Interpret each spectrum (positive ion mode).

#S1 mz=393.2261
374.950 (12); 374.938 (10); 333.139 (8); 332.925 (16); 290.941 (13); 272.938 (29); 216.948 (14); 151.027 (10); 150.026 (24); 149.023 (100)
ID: Likely formula C22H32O6 ([M+H]+, ion C22H33O6+). Observed at 1107 s.

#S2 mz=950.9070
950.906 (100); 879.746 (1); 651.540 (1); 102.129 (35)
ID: Best ion formula, uncertain: C60H120NO6+. Confidence 0.61. Observed at 658 s.

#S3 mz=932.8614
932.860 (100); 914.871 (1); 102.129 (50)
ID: The ion is C59H114NO6+. Class: Glycerolipids. This scan alone may not settle the call. Confidence 0.98. Observed at 625 s.

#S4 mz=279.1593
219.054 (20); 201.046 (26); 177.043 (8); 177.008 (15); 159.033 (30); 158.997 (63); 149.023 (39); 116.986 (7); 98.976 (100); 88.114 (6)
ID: Probably not a sample metabolite as such: calcium adduct ion, CaC10H27N2O4+. Confidence 0.73. Observed at 709 s.

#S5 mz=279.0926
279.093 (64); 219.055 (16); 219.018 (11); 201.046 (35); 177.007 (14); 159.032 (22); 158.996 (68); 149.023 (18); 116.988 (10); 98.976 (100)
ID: The ion is C18H16OP+. Much of the strong signal is not assigned to this ion. Observed at 1091 s.

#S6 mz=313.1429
313.143 (46) <C19H21O4+ (precursor)>; 295.167 (4); 239.067 (11); 234.887 (10); 210.931 (13); 210.920 (4); 205.085 (24) <C12H13O3+>; 149.023 (100) <C8H5O3+>; 121.027 (5); 91.055 (72) <C7H7+>
ID: Likely Benzyl butyl phthalate, CCCCOC(=O)c1ccccc1C(=O)OCc1ccccc1 or a close isomer (C19H20O4, [M+H]+). Class: Benzene and substituted derivatives. This scan alone may not settle the call. Confidence 0.79. Observed at 1086 s.
Possible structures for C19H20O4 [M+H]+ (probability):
  Benzyl butyl phthalate, CCCCOC(=O)c1ccccc1C(=O)OCc1ccccc1 (79%)
  other (21%)

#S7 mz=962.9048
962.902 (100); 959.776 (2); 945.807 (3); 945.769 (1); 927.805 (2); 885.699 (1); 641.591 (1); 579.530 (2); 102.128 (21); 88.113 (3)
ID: Small ions: 102.128 C6H16N+, 88.113 C5H14N+. Observed at 653 s.

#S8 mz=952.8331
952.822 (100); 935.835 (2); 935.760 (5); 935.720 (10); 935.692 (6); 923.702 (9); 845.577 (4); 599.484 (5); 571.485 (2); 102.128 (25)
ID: Best ion formula, uncertain: C61H110NO6+. Observed at 594 s.

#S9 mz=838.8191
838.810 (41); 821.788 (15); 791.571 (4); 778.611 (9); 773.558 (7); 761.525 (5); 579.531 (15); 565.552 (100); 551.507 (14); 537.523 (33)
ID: The ion is C53H108NO5+. This scan alone may not settle the call. Observed at 675 s.

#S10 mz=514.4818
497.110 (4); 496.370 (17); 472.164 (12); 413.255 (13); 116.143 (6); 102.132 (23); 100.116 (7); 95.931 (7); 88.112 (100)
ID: Tentative formulas, best first: C31H64NO4+ (35% of fragment height). Small ions: 116.143 C7H18N+, 88.112 C5H14N+. Observed at 686 s.

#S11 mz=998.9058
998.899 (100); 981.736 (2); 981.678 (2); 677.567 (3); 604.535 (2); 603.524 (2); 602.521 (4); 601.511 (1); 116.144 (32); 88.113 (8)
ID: Small ions: 116.144 C7H18N+, 88.113 C5H14N+. Observed at 631 s.

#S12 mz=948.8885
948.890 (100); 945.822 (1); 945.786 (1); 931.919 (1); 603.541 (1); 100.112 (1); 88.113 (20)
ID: Best ion formula, uncertain: C60H118NO6+. This scan alone may not settle the call. Observed at 653 s.

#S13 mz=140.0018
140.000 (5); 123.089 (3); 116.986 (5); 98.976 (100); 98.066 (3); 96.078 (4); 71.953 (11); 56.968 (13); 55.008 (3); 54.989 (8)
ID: Reads as inorganic or metal-containing ion. Confidence 0.80. Observed at 1089 s.

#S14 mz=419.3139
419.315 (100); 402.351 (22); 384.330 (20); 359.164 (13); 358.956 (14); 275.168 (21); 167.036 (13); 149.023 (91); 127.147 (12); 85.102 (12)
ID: The ion is C26H43O4+. Observed at 710 s.

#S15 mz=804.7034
804.703 (100) <C50H94NO6+ (precursor)>; 786.768 (8); 575.502 (7) <C37H67O4+>; 559.469 (8) <C36H63O4+>; 547.469 (14); 545.454 (7) <C35H61O4+>; 533.451 (8); 522.523 (13) <C34H68NO2+>; 509.455 (8) <C32H61O4+>; 507.437 (12)
ID: The ion is C50H94NO6+. Class: Glycerolipids. Confidence 0.98. Observed at 591 s.

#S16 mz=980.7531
980.751 (24) <C58H103NNaO9+ (precursor)>; 963.726 (100) <C58H100NaO9+ loss of NH3>; 655.488 (12) <C39H68NaO6+>; 291.231 (8)
ID: Best ion formula, uncertain: C58H103NNaO9+. This ion alone may not settle the call. Confidence 0.78. Observed at 582 s.

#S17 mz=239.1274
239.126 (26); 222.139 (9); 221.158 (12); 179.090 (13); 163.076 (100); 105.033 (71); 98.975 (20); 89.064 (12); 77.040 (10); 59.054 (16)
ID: Tentative formulas, best first: C13H19O4+ (31% of fragment height). Small ions: 77.040 C6H5+. Observed at 1085 s.

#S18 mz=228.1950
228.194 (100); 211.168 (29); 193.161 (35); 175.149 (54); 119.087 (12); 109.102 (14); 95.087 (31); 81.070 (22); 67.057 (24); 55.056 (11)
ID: Small ions: 81.070 C6H9+. Observed at 1100 s.

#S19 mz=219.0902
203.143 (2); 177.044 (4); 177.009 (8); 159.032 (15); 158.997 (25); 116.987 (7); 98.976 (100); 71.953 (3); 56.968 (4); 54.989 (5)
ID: Reads as metal adduct ion. Confidence 0.71. Observed at 1100 s.

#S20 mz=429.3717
429.372 (100) <C29H49O2+ (precursor)>; 401.341 (2) <C27H45O2+ loss of C2H4>; 383.327 (8); 359.297 (2) <C24H39O2+ loss of C5H10>; 205.125 (7); 191.104 (3); 177.089 (3); 175.115 (3); 165.092 (28) <C10H13O2+>; 163.111 (5) <C11H15O+>
ID: Best ion formula, uncertain: C29H49O2+. This scan alone may not settle the call. Confidence 0.75. Observed at 688 s.

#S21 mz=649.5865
649.589 (100) <C45H77O2+ (precursor)>; 401.337 (2); 373.309 (9) <C25H41O2+>; 369.351 (23) <C27H45+>; 361.309 (11) <C24H41O2+>; 347.296 (2) <C23H39O2+>; 301.281 (2); 243.211 (2) <C18H27+>; 229.195 (2) <C17H25+>; 81.071 (3) <C6H9+>
ID: A weak lead: CE 18:2, C45H76O2, [M+H]+. Confidence 0.65. Observed at 647 s.

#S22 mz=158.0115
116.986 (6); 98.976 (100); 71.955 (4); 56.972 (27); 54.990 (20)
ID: Reads as inorganic or metal-containing ion. Confidence 0.80. Observed at 683 s.

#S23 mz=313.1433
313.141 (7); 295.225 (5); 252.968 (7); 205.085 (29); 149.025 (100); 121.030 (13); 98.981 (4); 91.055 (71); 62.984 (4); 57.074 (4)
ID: The ion is C19H21O4+. This scan alone may not settle the call. Much of the strong signal is not assigned to this ion. Observed at 688 s.

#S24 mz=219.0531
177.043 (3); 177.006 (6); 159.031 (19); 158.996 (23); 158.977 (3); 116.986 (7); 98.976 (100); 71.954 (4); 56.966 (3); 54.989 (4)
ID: Reads as metal adduct ion. Confidence 0.60. Observed at 693 s.

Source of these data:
Source: Homo sapiens
Study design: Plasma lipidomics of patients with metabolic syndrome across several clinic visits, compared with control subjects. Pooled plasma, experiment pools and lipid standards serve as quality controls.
Clinical group: metabolic syndrome
Time: visit 4
Material: plasma
Study: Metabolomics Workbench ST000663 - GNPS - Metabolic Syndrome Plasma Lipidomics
